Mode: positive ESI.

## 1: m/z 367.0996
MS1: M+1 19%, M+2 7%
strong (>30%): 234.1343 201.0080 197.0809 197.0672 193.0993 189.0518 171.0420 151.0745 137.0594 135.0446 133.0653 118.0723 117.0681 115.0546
Low-mass fragments fit 115.0546 C9H7+. Retention time: 3.1 min. Collision energy 15.

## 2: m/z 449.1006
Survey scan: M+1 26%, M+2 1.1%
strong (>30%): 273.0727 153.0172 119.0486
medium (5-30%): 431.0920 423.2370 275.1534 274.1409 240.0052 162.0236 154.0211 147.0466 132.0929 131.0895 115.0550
Candidate ion formulas, none certain: C20H21N2O8S+ (87% of fragment height). Losses from the precursor: H2O to 431.0920. Low-mass fragments fit 115.0550 C9H7+. Retention time: 3.9 min. Collision energy 15.

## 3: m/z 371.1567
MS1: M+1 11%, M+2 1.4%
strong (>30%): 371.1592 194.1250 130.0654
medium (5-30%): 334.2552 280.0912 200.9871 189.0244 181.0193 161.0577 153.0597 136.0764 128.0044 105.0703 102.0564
Low-mass fragments fit 130.0654 C9H8N+, 105.0703 C8H9+, 102.0564 C4H8NO2+. Often a marker: 130.0654 (indole methylene); isomers are possible. Retention time: 4.4 min. Collision energy 15.

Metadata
Acquired on: Waters SYNAPT G2-S
